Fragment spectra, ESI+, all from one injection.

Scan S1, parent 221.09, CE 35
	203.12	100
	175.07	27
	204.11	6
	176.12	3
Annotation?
Best ion formula, uncertain: C11H13N2O3+. This spectrum alone may not be enough to confirm it. Eluted at 13.2 min.

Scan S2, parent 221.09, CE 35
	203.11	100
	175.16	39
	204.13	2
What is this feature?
Best ion formula, uncertain: C11H13N2O3+. This spectrum alone may not be enough to confirm it. Eluted at 13.3 min.

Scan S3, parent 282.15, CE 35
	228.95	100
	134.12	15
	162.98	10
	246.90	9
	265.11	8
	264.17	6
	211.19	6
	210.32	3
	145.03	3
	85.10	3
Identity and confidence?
Best ion formula, uncertain: C11H24NO7+. This spectrum alone may not be enough to confirm it. Eluted at 13.3 min.

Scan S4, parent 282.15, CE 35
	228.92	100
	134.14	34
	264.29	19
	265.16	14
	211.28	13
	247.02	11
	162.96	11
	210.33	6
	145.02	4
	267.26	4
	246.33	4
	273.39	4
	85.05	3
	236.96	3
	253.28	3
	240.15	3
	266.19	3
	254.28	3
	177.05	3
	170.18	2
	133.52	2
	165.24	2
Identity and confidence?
Best ion formula, uncertain: C11H24NO7+. This spectrum alone may not be enough to confirm it. Eluted at 13.3 min.

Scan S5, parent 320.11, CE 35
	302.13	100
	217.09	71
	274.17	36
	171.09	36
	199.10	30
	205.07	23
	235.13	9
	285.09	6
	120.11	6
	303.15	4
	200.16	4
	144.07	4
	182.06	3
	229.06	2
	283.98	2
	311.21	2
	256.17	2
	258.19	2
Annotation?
Best ion formula, uncertain: C11H18N3O8+. This spectrum alone may not be enough to confirm it. Eluted at 13.4 min.

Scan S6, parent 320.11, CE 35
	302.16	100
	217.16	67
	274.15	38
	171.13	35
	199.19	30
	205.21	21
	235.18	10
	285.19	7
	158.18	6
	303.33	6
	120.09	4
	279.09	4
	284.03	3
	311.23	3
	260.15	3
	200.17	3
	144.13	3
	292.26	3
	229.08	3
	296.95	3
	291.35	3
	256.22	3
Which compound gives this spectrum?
Best ion formula, uncertain: C11H18N3O8+. This spectrum alone may not be enough to confirm it. Eluted at 13.4 min.

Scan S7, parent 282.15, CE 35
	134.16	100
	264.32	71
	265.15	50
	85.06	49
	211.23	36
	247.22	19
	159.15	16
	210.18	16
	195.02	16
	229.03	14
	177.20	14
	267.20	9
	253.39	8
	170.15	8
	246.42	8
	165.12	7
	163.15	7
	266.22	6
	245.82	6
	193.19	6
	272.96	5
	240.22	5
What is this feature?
Best ion formula, uncertain: C11H24NO7+. This spectrum alone may not be enough to confirm it. Eluted at 13.4 min.

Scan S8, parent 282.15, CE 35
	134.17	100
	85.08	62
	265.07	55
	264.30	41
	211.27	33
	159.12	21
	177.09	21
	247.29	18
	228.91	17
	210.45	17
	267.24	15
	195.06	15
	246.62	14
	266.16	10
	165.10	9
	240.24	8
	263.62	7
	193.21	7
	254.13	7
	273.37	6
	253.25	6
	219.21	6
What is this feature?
Best ion formula, uncertain: C11H24NO7+. This spectrum alone may not be enough to confirm it. Eluted at 13.5 min.

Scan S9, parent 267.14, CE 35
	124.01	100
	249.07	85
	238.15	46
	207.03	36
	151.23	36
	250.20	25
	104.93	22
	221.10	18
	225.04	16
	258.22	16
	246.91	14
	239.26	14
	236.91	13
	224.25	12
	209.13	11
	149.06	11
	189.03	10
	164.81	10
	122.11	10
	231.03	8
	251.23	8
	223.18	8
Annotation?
Best ion formula, uncertain: C11H23O7+. This spectrum alone may not be enough to confirm it. Eluted at 13.5 min.

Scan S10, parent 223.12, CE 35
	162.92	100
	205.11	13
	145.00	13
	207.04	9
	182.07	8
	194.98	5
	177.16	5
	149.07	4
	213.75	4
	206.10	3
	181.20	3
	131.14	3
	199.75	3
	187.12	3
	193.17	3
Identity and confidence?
Best ion formula, uncertain: C9H19O6+. This spectrum alone may not be enough to confirm it. Eluted at 13.7 min.

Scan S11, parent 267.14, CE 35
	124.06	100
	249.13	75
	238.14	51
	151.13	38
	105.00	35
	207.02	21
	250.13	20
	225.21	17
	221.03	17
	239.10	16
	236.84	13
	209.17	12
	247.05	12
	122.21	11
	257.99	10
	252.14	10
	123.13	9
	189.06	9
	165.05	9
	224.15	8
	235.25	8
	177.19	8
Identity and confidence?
Best ion formula, uncertain: C11H23O7+. This spectrum alone may not be enough to confirm it. Eluted at 13.7 min.

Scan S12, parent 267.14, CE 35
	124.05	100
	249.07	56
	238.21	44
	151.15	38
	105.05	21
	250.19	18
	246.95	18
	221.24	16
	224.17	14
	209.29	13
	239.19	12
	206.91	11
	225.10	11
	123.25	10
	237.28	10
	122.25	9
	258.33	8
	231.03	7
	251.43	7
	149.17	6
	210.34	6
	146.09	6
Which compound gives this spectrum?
Best ion formula, uncertain: C11H23O7+. This spectrum alone may not be enough to confirm it. Eluted at 13.7 min.

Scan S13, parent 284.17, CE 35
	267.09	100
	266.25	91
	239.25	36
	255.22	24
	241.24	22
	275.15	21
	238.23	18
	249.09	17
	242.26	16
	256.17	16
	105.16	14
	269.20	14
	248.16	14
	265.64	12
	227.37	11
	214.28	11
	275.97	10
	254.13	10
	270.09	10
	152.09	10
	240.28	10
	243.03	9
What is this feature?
Best ion formula, uncertain: C11H26NO7+. This spectrum alone may not be enough to confirm it. Eluted at 13.8 min.

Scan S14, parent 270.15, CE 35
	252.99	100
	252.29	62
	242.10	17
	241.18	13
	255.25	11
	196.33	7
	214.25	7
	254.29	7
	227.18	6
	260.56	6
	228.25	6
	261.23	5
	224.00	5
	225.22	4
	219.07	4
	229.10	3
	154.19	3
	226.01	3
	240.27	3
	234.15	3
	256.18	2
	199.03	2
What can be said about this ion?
Best ion formula, uncertain: C10H24NO7+. This spectrum alone may not be enough to confirm it. Eluted at 13.9 min.

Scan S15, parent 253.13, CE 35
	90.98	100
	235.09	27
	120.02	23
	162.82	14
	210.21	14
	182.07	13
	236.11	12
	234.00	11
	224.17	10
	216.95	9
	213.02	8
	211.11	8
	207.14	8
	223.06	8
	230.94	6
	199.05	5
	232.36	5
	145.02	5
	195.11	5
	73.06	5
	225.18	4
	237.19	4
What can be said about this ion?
Best ion formula, uncertain: C10H21O7+. This spectrum alone may not be enough to confirm it. Eluted at 14.0 min.

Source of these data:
Listed for the study as a whole: Medicago truncatula, blank sample
Mass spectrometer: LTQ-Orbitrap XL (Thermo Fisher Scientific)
Run details: tissue: shoot; treatment: 34S-labeled; cultivar: Jemalong A17; organism: Medicago truncatula
Data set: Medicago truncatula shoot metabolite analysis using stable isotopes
